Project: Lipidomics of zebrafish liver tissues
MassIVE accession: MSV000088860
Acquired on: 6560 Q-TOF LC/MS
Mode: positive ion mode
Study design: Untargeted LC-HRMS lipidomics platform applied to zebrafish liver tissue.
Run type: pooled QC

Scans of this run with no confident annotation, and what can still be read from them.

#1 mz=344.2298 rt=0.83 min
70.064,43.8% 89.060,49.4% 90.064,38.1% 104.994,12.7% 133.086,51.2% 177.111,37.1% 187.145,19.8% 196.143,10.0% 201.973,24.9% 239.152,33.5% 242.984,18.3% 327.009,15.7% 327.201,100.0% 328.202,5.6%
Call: Tentative composition C14H34NO8+.
Fragment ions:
89.060 C4H9O2+
133.086 C6H13O3+
177.111 C8H17O4+
239.152 C13H21NO3+•
327.201 C14H31O8+ loss of NH3

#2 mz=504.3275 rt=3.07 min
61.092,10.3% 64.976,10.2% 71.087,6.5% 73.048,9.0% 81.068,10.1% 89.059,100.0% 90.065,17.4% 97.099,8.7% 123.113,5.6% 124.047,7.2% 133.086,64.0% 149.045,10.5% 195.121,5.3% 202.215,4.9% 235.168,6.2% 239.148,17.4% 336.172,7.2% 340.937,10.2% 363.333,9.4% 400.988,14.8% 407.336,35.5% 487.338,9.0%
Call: [M+NH4]+ of C22H46O9S; a weak lead is C12-alkyl-5-ethoxy-sulfate, CCCCCCCCCCCCOCCOCCOCCOCCOCCOS(=O)(=O)O or something close to it. A better scan would help confirm this.
Fragment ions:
71.087 C5H11+
89.059 C4H9O2+
133.086 C6H13O3+
149.045 C5H9O5+
202.215 C12H28NO+
235.168 C15H23O2+
407.336 C22H47O6+ loss of H3NO3S
Candidates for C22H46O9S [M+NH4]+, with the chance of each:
C12-alkyl-5-ethoxy-sulfate, CCCCCCCCCCCCOCCOCCOCCOCCOCCOS(=O)(=O)O (57%)
something else (43%)

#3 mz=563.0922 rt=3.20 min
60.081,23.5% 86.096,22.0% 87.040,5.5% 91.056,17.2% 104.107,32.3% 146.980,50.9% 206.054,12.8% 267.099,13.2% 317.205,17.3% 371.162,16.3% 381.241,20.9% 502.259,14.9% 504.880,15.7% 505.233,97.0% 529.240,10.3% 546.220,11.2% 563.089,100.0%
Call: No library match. Formula: undetermined. Fragments with one fitting formula: 104.107 C5H14NO+, 86.096 C5H12N+, 60.081 C3H10N+.

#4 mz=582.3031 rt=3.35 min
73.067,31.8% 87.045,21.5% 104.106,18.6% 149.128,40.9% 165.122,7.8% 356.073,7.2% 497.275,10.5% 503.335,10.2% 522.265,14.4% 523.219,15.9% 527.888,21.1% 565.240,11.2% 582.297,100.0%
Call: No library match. Formula: undetermined. Fragments with one fitting formula: 149.128 C6H17N2O2+, 87.045 C4H7O2+.

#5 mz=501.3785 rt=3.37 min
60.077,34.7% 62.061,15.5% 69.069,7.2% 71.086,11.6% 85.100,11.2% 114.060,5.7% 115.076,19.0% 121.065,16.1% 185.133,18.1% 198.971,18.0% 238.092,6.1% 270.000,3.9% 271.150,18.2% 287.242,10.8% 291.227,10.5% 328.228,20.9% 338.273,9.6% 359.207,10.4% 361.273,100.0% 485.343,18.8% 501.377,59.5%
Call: Tentative composition C26H54NaO7+. This ion alone may not settle the call.

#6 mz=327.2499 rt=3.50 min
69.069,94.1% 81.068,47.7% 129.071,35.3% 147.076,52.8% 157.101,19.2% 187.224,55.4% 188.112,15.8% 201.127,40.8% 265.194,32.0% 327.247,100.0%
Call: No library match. Formula: undetermined. Fragments with one fitting formula: 69.069 C5H9+.

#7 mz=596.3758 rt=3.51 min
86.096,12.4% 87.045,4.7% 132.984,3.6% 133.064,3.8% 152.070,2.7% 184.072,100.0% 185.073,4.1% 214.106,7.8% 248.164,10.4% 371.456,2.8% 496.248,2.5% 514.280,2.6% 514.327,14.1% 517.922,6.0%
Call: Likely the lipid LPC 24:6 (C32H54NO7P, [M+H]+).
Fragment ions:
86.096 C5H12N+
87.045 C4H7O2+
184.072 C5H15NO4P+
214.106 C10H16NO4+
248.164 C15H22NO2+
514.327 C27H49NO6P+ loss of C5H6O

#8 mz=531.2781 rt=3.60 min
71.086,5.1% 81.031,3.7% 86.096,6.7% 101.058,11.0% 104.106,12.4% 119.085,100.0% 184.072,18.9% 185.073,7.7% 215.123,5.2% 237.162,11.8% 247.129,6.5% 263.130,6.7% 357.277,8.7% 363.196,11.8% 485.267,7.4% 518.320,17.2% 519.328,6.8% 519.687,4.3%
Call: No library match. Formula: undetermined. Fragments with one fitting formula: 119.085 C9H11+, 86.096 C5H12N+, 71.086 C5H11+.

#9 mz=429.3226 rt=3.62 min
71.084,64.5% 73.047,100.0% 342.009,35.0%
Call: Tentative composition C22H46NaO6+. This ion alone may not settle the call.

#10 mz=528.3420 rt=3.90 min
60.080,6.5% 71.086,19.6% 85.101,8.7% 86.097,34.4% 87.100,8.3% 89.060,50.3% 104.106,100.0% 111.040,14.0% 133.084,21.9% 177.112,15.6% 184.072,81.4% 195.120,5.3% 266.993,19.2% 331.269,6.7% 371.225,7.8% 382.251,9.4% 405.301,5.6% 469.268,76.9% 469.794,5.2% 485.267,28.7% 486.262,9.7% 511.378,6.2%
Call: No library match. Formula: undetermined. Fragments with one fitting formula: 104.106 C5H14NO+, 89.060 C4H9O2+, 86.097 C5H12N+, 85.101 C6H13+, 71.086 C5H11+, 60.080 C3H10N+.

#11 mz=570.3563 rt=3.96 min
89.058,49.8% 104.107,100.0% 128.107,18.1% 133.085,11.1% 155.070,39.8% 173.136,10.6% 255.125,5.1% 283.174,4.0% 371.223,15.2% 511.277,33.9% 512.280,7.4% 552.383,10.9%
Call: C28H54NNaO7P+; most likely C28H54NO7P as [M+Na]+. No structure assigned. Class: Glycerophospholipids. A better scan would help confirm this.
Fragment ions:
104.107 C5H14NO+
128.107 C7H14NO+
155.070 C8H11O3+
371.223 C19H34NO4P+•
511.277 C25H45NaO7P+ loss of C3H9N

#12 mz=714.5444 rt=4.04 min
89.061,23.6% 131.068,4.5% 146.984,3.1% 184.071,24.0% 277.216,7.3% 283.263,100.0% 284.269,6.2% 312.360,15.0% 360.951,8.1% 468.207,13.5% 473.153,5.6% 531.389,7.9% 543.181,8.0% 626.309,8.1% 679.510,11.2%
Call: [M+NH4]+ of C36H72O12; a weak lead is CCCCCCCCCCCCCCCC(=O)OCCOCCOCCOCCOCCOCCOCCOCCOCCOCCO or something close to it. Class: Fatty Acyls. A better scan would help confirm this.
Fragment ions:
277.216 C18H29O2+
283.263 C18H35O2+
Candidates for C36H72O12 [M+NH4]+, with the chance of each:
CCCCCCCCCCCCCCCC(=O)OCCOCCOCCOCCOCCOCCOCCOCCOCCOCCO (67%)
something else (33%)

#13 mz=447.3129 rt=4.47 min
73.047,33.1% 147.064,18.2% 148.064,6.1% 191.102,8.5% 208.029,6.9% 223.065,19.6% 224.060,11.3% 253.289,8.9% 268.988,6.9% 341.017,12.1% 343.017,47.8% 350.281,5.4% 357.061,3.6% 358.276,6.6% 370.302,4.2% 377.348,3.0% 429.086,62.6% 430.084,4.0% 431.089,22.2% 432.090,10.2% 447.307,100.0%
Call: Tentative composition C25H44NaO5+. This ion alone may not settle the call. Some main peaks are unassigned, so the spectrum may be mixed.

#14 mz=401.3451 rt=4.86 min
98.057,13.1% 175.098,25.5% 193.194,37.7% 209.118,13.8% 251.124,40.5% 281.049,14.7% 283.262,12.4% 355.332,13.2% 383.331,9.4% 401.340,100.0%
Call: Tentative composition C27H45O2+.

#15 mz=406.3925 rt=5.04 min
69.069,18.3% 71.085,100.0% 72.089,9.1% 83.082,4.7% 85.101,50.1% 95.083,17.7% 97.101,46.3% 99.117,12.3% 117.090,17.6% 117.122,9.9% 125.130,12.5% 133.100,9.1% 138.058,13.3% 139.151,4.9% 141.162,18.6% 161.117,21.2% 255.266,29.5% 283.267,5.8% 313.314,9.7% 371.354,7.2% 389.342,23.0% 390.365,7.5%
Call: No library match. Formula: undetermined. Fragments with one fitting formula: 99.117 C7H15+, 97.101 C7H13+, 85.101 C6H13+, 71.085 C5H11+.

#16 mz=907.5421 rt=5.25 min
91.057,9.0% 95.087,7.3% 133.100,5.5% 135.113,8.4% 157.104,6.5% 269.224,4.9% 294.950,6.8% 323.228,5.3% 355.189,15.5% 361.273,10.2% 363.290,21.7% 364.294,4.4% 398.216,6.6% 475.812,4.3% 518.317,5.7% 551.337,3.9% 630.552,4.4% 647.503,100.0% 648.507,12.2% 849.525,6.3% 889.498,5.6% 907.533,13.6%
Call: C49H80O13P+; most likely C49H79O13P as [M+H]+. No structure assigned. Class: Glycerophospholipids.
Fragment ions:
133.100 C10H13+
294.950 C7H4O11P+
361.273 C23H37O3+
363.290 C23H39O3+
849.525 C47H78O11P+ loss of C2H2O2
907.533 precursor

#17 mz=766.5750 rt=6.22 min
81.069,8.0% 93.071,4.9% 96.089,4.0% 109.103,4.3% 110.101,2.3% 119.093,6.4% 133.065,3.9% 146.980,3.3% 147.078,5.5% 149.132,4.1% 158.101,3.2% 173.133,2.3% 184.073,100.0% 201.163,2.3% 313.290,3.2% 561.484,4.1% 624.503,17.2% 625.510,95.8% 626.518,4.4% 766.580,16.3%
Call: Tentative composition C44H81NO7P+. A better scan would help confirm this.
Fragment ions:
81.069 C6H9+
149.132 C11H17+
184.073 C5H15NO4P+
561.484 C36H65O4+
766.580 precursor

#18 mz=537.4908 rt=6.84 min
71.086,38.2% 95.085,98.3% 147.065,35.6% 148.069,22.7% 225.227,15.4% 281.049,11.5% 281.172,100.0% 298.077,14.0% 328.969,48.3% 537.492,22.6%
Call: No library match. Formula: undetermined. Fragments with one fitting formula: 95.085 C7H11+, 71.086 C5H11+.

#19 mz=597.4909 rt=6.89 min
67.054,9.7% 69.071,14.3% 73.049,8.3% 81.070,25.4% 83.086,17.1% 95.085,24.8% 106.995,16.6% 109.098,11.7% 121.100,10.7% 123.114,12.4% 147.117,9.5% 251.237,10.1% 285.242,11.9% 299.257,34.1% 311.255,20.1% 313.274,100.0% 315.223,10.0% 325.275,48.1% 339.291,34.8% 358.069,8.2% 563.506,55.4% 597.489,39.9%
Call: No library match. Formula: undetermined. Fragments with one fitting formula: 147.117 C11H15+, 95.085 C7H11+, 83.086 C6H11+, 81.070 C6H9+, 69.071 C5H9+, 67.054 C5H7+.

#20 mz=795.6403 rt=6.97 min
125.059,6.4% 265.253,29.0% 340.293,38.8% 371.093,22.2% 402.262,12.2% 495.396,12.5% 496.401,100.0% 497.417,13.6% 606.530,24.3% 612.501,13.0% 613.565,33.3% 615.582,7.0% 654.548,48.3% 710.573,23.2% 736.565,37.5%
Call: Likely the lipid SM 39:1;O2 (C44H89N2O6P, [M+Na]+). This ion alone may not settle the call.
Fragment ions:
125.059 C7H9O2+
265.253 C18H33O+
736.565 C41H80NNaO6P+ loss of C3H9N

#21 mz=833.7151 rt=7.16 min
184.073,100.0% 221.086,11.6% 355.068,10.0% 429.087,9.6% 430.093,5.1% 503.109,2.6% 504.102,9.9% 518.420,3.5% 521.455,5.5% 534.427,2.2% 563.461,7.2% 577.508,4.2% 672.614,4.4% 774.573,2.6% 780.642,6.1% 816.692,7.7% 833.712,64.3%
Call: Likely the lipid PC O-39:1 (C47H94NO7P, [M+NH4]+).
Fragment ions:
184.073 C5H15NO4P+
577.508 C32H70N2O4P+
833.712 precursor

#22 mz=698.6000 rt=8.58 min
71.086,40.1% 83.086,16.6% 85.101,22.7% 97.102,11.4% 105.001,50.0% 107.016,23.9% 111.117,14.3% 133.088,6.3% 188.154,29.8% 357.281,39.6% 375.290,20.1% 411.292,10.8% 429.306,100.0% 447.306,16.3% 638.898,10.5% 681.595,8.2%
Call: Tentative composition C41H80NO7+. A better scan would help confirm this.
Fragment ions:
71.086 C5H11+
83.086 C6H11+
85.101 C6H13+
97.102 C7H13+
111.117 C8H15+
357.281 C24H37O2+
375.290 C24H39O3+
